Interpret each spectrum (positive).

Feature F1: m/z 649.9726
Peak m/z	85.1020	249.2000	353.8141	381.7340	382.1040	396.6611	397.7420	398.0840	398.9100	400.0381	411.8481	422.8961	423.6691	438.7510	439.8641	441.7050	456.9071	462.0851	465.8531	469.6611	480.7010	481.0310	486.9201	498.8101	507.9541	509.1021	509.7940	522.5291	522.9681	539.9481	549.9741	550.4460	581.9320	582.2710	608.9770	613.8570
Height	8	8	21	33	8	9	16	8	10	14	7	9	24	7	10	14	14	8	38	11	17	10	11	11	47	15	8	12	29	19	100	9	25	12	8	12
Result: Reads as inorganic or metal-containing ion. Confidence 0.65. Retention 40.0 min.

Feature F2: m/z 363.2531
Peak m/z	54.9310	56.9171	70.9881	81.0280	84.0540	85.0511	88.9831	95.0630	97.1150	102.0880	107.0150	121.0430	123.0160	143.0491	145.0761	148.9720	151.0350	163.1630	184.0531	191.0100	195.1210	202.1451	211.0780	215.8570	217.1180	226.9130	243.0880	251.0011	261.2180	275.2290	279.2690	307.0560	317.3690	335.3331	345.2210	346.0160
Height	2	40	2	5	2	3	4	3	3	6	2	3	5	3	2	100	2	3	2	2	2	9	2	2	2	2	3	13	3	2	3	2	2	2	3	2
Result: The ion is C22H35O4+. A better scan would help confirm this. Some main peaks are unassigned, so the spectrum may be mixed. Retention 40.0 min.

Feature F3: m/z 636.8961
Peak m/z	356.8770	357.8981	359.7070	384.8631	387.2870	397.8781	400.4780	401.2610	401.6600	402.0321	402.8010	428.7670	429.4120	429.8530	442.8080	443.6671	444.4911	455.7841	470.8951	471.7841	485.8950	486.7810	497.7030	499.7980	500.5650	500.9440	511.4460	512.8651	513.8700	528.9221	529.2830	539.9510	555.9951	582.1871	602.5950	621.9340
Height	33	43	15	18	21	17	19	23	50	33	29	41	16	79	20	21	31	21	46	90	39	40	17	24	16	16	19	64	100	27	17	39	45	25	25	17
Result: Reads as inorganic or metal-containing ion. Confidence 0.65. Retention 40.0 min.

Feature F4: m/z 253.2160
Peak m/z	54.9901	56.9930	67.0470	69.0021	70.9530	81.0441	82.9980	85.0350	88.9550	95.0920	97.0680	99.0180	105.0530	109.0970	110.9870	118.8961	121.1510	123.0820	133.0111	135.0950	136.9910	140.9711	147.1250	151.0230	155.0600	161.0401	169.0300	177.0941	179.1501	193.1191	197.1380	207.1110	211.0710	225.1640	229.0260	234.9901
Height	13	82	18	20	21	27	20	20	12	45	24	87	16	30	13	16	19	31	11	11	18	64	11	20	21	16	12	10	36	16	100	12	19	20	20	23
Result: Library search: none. No confident formula. Retention 40.0 min.

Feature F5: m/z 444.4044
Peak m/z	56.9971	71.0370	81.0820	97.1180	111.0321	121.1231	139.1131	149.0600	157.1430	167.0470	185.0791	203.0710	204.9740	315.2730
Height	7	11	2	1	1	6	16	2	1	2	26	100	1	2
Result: The ion is C26H54NO4+. A better scan would help confirm this. Retention 40.0 min.

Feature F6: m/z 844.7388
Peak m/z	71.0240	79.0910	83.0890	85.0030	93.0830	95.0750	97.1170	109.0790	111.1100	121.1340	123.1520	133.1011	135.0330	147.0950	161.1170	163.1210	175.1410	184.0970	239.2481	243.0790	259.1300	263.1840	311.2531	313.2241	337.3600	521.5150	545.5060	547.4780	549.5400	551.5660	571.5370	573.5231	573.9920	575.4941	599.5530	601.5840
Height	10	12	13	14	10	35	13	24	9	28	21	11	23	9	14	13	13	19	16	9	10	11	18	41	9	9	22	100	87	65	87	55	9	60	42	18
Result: The ion is C53H98NO6+. Retention 40.0 min.

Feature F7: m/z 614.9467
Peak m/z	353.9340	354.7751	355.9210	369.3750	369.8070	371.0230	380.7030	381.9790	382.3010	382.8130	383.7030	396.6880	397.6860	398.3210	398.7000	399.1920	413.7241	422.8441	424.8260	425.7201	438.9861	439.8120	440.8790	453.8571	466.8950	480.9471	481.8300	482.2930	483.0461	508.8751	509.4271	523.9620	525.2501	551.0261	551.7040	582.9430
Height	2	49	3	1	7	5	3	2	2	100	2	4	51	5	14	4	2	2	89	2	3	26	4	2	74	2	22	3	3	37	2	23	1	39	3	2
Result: Reads as inorganic or metal-containing ion. Confidence 0.65. Retention 40.0 min.

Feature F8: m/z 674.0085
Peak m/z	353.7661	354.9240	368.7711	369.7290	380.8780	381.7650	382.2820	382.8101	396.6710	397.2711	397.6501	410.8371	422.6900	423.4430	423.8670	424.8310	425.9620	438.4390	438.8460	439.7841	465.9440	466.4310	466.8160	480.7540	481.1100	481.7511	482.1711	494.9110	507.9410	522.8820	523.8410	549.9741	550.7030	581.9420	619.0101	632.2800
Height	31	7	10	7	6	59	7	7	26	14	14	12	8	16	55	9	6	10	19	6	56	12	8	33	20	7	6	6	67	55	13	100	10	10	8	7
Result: Reads as inorganic or metal-containing ion. Confidence 0.65. Retention 40.0 min.

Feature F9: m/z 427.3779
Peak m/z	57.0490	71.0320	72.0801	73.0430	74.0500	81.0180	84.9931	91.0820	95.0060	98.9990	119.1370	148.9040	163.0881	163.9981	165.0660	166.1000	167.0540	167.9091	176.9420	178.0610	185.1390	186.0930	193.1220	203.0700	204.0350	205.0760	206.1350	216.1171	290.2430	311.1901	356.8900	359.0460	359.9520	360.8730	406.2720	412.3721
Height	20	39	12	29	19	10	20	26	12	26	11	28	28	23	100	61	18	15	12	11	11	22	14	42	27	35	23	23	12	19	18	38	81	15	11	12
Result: The ion is C26H51O4+. A better scan would help confirm this. Some main peaks are unassigned, so the spectrum may be mixed. Retention 40.0 min.

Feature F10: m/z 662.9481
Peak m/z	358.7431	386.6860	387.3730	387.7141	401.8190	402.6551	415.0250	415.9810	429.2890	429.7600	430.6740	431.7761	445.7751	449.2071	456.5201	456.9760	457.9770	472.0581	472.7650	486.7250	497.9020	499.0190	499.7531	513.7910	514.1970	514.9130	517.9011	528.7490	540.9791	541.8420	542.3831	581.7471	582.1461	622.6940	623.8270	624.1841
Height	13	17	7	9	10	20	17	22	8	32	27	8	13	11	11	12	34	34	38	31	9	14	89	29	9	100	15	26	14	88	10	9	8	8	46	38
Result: Reads as inorganic or metal-containing ion. Confidence 0.65. Retention 40.0 min.

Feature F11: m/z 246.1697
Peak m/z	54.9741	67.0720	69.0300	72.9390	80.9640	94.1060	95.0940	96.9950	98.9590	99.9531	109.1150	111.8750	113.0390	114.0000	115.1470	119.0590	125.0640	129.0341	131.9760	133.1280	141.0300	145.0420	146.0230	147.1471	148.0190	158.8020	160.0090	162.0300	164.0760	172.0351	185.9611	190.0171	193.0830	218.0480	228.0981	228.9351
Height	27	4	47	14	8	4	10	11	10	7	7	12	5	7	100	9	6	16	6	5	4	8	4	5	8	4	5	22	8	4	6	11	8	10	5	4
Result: Best ion formula, uncertain: C12H24NO4+. Retention 40.0 min.

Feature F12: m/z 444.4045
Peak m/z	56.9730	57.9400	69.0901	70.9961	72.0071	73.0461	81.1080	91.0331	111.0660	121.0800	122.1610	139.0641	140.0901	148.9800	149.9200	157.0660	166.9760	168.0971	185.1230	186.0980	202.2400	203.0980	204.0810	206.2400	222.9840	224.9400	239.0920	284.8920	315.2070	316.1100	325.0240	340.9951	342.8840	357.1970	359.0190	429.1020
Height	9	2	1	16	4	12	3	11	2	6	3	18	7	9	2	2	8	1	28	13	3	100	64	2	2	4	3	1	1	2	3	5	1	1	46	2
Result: The ion is C26H54NO4+. A better scan would help confirm this. Some main peaks are unassigned, so the spectrum may be mixed. Retention 40.0 min.

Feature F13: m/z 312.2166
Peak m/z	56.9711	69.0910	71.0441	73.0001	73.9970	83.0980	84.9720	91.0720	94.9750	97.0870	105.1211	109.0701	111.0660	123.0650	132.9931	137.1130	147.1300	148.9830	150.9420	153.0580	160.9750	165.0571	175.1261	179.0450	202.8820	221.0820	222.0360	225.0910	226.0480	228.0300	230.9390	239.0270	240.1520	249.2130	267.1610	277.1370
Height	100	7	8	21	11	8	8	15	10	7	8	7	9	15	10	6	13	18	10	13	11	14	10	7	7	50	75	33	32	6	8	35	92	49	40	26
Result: Best ion formula, uncertain: C17H30NO4+. A better scan would help confirm this. Some main peaks are unassigned, so the spectrum may be mixed. Retention 40.0 min.

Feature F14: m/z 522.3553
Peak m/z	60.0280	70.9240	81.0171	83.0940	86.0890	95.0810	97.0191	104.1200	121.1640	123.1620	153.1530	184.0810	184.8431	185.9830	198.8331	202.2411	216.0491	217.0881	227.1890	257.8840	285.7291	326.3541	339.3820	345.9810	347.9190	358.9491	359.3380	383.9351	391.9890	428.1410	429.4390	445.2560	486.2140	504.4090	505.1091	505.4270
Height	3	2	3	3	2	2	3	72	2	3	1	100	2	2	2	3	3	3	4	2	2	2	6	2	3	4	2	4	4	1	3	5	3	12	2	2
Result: Best ion formula, uncertain: C26H53NO7P+. Retention 40.0 min.

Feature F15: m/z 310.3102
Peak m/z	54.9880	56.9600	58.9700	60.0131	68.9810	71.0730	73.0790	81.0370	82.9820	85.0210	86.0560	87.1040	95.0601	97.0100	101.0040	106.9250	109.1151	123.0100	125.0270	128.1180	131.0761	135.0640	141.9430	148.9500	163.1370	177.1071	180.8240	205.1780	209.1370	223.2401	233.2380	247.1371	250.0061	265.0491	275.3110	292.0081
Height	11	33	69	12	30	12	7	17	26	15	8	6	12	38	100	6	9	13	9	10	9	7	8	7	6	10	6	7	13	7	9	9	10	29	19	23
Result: Best ion formula, uncertain: C20H40NO+. A better scan would help confirm this. Some main peaks are unassigned, so the spectrum may be mixed. Retention 40.0 min.

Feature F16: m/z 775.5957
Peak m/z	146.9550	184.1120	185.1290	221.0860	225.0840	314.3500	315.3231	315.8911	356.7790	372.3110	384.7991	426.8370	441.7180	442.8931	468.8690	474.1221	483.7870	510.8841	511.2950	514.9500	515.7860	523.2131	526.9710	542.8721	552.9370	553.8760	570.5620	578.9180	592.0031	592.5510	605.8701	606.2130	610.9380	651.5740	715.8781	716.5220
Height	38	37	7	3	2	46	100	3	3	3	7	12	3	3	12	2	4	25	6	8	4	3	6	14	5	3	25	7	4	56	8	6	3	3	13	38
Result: Best ion formula, uncertain: C42H84N2O8P+. Retention 40.0 min.

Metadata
Species: Homo sapiens
Acquired on: Orbitrap Eclipse
Material: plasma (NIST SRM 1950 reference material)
Method: MS/MS in quadrupole linear ion trap
Study: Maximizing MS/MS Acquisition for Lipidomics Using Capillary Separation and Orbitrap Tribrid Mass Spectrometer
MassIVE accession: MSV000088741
